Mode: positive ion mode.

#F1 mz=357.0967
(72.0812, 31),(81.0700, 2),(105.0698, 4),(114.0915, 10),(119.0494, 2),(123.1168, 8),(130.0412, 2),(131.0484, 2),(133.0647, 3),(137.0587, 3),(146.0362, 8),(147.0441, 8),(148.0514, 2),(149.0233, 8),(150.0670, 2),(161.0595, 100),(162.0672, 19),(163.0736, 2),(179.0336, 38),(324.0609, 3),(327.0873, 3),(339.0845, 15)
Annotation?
Fragments with one fitting formula: 123.1168 C9H15+, 114.0915 C6H12NO+, 72.0812 C4H10N+. Retention time: 2.9 min.

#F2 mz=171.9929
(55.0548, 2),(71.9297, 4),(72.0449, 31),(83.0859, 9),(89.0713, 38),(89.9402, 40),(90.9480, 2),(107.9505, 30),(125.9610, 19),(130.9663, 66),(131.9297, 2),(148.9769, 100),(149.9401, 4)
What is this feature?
Reads as inorganic or metal-containing ion. Estimated probability 0.80. Retention time: 2.9 min.

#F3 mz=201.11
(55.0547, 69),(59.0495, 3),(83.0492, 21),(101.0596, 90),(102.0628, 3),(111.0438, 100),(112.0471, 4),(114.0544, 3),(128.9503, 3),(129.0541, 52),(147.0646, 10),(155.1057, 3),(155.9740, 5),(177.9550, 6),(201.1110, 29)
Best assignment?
Possibly a dimer of the ion at 101.0596. Fragments with one fitting formula: 111.0438 C6H7O2+, 101.0596 C5H9O2+. Retention time: 2.9 min.

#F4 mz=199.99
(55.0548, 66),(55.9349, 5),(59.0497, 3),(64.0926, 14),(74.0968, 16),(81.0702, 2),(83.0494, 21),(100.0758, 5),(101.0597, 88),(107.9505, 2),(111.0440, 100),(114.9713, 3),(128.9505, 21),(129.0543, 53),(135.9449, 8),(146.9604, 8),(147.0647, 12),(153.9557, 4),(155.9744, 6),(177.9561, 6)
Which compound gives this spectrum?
Reads as iron adduct ion (FeC4H13O3Cl+). A better scan would help confirm this. Estimated probability 0.89. Retention time: 2.9 min.

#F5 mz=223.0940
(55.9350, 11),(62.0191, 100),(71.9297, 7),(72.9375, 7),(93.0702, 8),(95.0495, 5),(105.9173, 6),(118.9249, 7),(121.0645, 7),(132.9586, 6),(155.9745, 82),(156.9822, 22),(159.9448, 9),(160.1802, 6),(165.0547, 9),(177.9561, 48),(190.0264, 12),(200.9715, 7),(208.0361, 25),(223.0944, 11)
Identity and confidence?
Fragments with one fitting formula: 95.0495 C6H7O+, 93.0702 C7H9+. Retention time: 3.0 min.

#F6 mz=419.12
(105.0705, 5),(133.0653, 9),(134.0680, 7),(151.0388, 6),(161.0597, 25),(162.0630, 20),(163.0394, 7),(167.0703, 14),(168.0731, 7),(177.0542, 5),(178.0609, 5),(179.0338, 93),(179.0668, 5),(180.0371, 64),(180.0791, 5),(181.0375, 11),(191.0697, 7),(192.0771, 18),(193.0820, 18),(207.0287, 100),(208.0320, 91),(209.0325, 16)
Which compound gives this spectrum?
Fragments with one fitting formula: 151.0388 C8H7O3+, 105.0705 C8H9+. Retention time: 3.0 min.

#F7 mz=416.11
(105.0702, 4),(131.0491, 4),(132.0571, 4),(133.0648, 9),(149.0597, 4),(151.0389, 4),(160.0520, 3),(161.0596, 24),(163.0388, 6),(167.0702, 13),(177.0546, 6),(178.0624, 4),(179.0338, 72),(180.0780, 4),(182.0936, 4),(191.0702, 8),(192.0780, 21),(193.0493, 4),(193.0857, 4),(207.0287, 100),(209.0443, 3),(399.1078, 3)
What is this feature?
No annotation. Retention time: 3.0 min.

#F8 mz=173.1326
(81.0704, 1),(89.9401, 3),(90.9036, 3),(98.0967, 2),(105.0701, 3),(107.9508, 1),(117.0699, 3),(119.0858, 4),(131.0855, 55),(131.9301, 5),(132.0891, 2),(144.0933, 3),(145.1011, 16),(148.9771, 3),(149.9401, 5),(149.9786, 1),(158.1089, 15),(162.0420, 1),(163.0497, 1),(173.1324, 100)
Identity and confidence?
Fragments with one fitting formula: 145.1011 C11H13+, 131.0855 C10H11+, 119.0858 C9H11+, 105.0701 C8H9+. Retention time: 3.0 min.

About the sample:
Sample origin: Euphorbiaceae
Instrument: Q-Exactive Plus
Preparation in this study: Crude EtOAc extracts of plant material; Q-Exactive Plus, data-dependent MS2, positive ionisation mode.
Extract: ethyl acetate
Setting: New Caledonia
Material: plant crude extract
Method: Q-Exactive Plus, ddMS2, positive mode
Dataset: New Caledonian Euphorbiaceae part1
Keywords: euphorbiaceae, new-caledonia
MassIVE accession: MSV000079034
